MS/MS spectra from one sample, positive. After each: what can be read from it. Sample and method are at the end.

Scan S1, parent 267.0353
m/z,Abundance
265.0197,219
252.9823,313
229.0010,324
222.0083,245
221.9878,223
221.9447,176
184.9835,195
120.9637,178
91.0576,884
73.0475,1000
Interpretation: Reads as siloxane background ion. This scan alone may not settle the call. Estimated probability 0.93. Eluted at 207 s.

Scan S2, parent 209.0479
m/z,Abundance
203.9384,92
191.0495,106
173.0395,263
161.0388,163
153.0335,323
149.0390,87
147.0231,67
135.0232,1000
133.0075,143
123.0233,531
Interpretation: Probably not a sample metabolite as such: calcium adduct ion, CaC9H13O3+. Estimated probability 0.57. Eluted at 200 s.

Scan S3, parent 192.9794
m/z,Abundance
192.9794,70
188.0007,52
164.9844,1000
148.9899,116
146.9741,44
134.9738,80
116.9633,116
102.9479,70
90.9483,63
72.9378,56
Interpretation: Reads as inorganic or metal-containing ion. Estimated probability 0.80. Eluted at 202 s.

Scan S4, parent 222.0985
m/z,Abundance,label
222.0984,283,precursor
216.7795,24,
205.0712,10,
166.0722,117,C6H8N5O+ (C3H4O lost)
165.0644,1000,C6H7N5O+•
91.0575,13,
73.0472,11,
Interpretation: Tentatively Isosepiapterin, CCC(=O)C1=Nc2c([nH]c(N)nc2=O)NC1 (C9H11N5O2, [M+H]+). Likely class: Pteridines and derivatives. Estimated probability 0.61. Eluted at 215 s.
Candidates, with the chance of each: Isosepiapterin, CCC(=O)C1=Nc2c([nH]c(N)nc2=O)NC1 as [M+H]+: 61% | Dihydrobiopterin, CC(O)C(O)C1=Nc2c([nH]c(N)nc2=O)NC1 as [M+H-H2O]+: 8% | other: 31%

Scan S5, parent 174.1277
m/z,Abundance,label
174.1277,1000,precursor
159.1041,87,C11H13N+•
158.0959,42,C11H12N+ (CH4 lost)
146.0805,40,
146.0600,40,
145.0882,49,C10H11N+•
132.0807,268,C9H10N+ (C3H6 lost)
132.0660,49,
118.0650,102,C8H8N+ (C4H8 lost)
57.0340,68,
Interpretation: Likely 2,2,4-Trimethyl-1,2-dihydroquinoline, CC1=CC(C)(C)Nc2ccccc21 or a close isomer (C12H15N, [M+H]+). Estimated probability 0.75. Eluted at 211 s.
Candidates for C12H15N [M+H]+, with the chance of each: 2,2,4-Trimethyl-1,2-dihydroquinoline, CC1=CC(C)(C)Nc2ccccc21: 38% | other: 62%

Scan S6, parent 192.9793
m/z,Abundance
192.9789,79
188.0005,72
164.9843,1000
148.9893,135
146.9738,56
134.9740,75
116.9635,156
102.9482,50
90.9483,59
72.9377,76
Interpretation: Reads as inorganic or metal-containing ion. Estimated probability 0.80. Eluted at 190 s.

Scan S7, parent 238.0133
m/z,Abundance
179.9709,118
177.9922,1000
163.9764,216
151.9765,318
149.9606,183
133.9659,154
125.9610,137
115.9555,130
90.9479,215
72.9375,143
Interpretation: Reads as inorganic or metal-containing ion. Estimated probability 0.80. Eluted at 214 s.

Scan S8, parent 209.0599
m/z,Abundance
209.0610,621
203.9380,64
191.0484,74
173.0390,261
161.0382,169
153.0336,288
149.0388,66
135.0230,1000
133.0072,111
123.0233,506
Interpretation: Mass differences fit 2 H2O to 173.0390. Ranked ion formulas (unconfirmed): C14H9O2+, score 0.86. Eluted at 188 s.

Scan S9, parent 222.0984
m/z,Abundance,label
222.0984,274,precursor
166.0722,111,C6H8N5O+ (C3H4O lost)
165.0644,1000,C6H7N5O+•
Interpretation: Tentatively Isosepiapterin, CCC(=O)C1=Nc2c([nH]c(N)nc2=O)NC1 (C9H11N5O2, [M+H]+). Likely class: Pteridines and derivatives. Estimated probability 0.54. Eluted at 210 s.
Candidates, with the chance of each: Isosepiapterin, CCC(=O)C1=Nc2c([nH]c(N)nc2=O)NC1 as [M+H]+: 54% | Dihydrobiopterin, CC(O)C(O)C1=Nc2c([nH]c(N)nc2=O)NC1 as [M+H-H2O]+: 3% | other: 43%

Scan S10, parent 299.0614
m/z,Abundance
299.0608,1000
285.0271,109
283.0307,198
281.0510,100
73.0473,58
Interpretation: Reads as metal adduct ion. This scan alone may not settle the call. Estimated probability 0.73. Eluted at 202 s.

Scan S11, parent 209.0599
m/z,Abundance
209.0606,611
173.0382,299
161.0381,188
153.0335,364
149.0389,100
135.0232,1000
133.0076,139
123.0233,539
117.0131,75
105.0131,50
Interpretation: Mass differences fit 2 H2O to 173.0382, C2H4O2 to 149.0389. Ranked ion formulas (unconfirmed): C14H9O2+, score 0.90. Eluted at 209 s.

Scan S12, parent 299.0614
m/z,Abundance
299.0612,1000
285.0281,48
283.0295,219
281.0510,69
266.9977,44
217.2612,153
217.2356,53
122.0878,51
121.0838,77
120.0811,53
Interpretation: Reads as metal adduct ion. This scan alone may not settle the call. Estimated probability 0.73. Eluted at 195 s.

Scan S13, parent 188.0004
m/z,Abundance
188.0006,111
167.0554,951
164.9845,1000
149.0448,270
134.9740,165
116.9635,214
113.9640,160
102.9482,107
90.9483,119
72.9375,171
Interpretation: Reads as inorganic or metal-containing ion. Estimated probability 0.80. Eluted at 214 s.

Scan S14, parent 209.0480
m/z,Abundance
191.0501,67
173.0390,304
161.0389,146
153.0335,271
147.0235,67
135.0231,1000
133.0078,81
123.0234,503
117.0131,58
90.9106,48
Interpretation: Probably not a sample metabolite as such: calcium adduct ion, CaC9H13O3+. Estimated probability 0.57. Eluted at 194 s.

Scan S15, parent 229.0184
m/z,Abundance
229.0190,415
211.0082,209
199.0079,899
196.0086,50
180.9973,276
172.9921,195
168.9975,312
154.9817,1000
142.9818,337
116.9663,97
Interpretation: Mass differences fit H2O to 211.0082, CH2O to 199.0079, C2H4O2 to 168.9975. Eluted at 197 s.

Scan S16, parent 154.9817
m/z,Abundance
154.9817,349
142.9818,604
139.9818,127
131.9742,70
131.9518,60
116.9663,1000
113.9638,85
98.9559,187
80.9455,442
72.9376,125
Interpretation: Reads as inorganic or metal-containing ion. Estimated probability 0.80. Eluted at 189 s.

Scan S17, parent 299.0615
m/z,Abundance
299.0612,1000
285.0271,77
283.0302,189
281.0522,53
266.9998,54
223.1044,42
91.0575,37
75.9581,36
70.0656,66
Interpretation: Reads as metal adduct ion. Estimated probability 0.52. Eluted at 213 s.

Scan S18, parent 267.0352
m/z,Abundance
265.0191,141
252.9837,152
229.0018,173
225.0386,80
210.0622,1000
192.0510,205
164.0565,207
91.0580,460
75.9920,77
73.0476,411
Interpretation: Reads as metal adduct ion. This scan alone may not settle the call. Estimated probability 0.95. Eluted at 202 s.

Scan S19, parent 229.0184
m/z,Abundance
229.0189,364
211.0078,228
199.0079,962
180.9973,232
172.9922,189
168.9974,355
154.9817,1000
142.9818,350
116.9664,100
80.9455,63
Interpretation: Mass differences fit H2O to 211.0078, CH2O to 199.0079, C2H4O2 to 168.9974. Eluted at 191 s.

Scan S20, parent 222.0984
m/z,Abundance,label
222.0983,279,precursor
166.0722,117,C6H8N5O+ (C3H4O lost)
165.0644,1000,C6H7N5O+•
Interpretation: Tentatively Isosepiapterin, CCC(=O)C1=Nc2c([nH]c(N)nc2=O)NC1 (C9H11N5O2, [M+H]+). Likely class: Pteridines and derivatives. Estimated probability 0.54. Eluted at 205 s.
Candidates, with the chance of each: Isosepiapterin, CCC(=O)C1=Nc2c([nH]c(N)nc2=O)NC1 as [M+H]+: 54% | Dihydrobiopterin, CC(O)C(O)C1=Nc2c([nH]c(N)nc2=O)NC1 as [M+H-H2O]+: 3% | other: 43%

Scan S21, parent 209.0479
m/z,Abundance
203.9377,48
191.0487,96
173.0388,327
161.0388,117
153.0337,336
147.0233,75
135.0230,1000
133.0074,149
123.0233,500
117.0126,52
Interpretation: Probably not a sample metabolite as such: calcium adduct ion, CaC9H13O3+. Estimated probability 0.57. Eluted at 216 s.

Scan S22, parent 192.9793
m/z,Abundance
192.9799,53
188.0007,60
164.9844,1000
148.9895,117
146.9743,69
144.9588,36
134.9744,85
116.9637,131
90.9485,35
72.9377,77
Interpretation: Reads as inorganic or metal-containing ion. Estimated probability 0.80. Eluted at 197 s.

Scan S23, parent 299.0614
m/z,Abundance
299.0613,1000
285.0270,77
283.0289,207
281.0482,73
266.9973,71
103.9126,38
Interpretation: Reads as metal adduct ion. This scan alone may not settle the call. Estimated probability 0.73. Eluted at 207 s.

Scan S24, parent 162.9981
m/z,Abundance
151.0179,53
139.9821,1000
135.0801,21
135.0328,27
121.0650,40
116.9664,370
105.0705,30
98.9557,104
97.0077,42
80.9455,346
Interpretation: Reads as inorganic or metal-containing ion. Estimated probability 0.80. Eluted at 210 s.

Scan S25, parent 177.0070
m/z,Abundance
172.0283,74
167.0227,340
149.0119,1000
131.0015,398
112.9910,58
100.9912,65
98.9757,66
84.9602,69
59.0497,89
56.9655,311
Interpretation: Probably not a sample metabolite as such: calcium adduct ion, CaC4H9O5+. Estimated probability 0.97. Eluted at 206 s.

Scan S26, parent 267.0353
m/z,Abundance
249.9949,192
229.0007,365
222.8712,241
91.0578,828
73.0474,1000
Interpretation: Reads as siloxane background ion. This scan alone may not settle the call. Estimated probability 0.93. Eluted at 213 s.

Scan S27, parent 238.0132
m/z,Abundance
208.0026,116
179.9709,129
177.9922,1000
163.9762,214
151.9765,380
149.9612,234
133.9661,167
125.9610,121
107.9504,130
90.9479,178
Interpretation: Reads as inorganic or metal-containing ion. Estimated probability 0.80. Eluted at 208 s.

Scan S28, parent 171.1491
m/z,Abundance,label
171.1492,863,precursor
150.0450,49,
127.0325,34,
122.0402,26,
116.9653,28,
89.0713,1000,C3H9N2O+ (C6H10 lost)
83.0860,241,C6H11+ (C3H8N2O lost)
72.0449,947,C3H6NO+ (C6H13N lost)
55.0548,124,C4H7+
51.0611,23,
Interpretation: C9H19N2O+; most likely C9H18N2O as [M+H]+. No structure assigned. Estimated probability 0.90. Eluted at 205 s.
Candidates for C9H18N2O [M+H]+, with the chance of each: 3-Cyclohexyl-1,1-dimethylurea, CN(C)C(=O)NC1CCCCC1: 28% | other: 72%

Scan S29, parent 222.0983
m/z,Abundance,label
222.0983,288,precursor
166.0722,128,C6H8N5O+ (C3H4O lost)
165.0644,1000,C6H7N5O+•
Interpretation: Tentatively Isosepiapterin, CCC(=O)C1=Nc2c([nH]c(N)nc2=O)NC1 (C9H11N5O2, [M+H]+). Likely class: Pteridines and derivatives. Estimated probability 0.54. Eluted at 199 s.
Candidates, with the chance of each: Isosepiapterin, CCC(=O)C1=Nc2c([nH]c(N)nc2=O)NC1 as [M+H]+: 54% | Dihydrobiopterin, CC(O)C(O)C1=Nc2c([nH]c(N)nc2=O)NC1 as [M+H-H2O]+: 3% | other: 43%

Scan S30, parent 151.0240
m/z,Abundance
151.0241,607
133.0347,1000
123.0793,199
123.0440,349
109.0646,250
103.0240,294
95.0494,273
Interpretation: Unknown. Eluted at 207 s.

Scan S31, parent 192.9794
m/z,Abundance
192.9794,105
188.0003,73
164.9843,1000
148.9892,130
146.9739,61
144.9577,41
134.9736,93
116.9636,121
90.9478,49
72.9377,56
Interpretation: Reads as inorganic or metal-containing ion. Estimated probability 0.80. Eluted at 208 s.

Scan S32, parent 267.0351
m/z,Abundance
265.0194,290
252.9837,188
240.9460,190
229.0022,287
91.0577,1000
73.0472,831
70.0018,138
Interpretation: Reads as metal adduct ion. This scan alone may not settle the call. Estimated probability 0.95. Eluted at 190 s.

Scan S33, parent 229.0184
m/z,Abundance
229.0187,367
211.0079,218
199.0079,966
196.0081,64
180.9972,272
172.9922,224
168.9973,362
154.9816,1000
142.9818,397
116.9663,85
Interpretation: Mass differences fit H2O to 211.0079, CH2O to 199.0079, C2H4O2 to 168.9973. Eluted at 208 s.

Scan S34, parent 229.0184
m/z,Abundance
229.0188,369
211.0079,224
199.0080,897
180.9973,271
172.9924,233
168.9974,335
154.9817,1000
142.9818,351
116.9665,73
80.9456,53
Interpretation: Mass differences fit H2O to 211.0079, CH2O to 199.0080, C2H4O2 to 168.9974. Eluted at 203 s.

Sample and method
Organism: Synechococcus elongatus
MS platform: Q Exactive HF
Preparation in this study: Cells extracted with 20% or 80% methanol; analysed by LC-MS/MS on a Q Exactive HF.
Strain: PCC 7942
Extract: 20% methanol
Genotype: wild type
Title: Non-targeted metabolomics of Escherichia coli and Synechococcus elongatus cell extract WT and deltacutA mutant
Keywords: CutA, PII-like
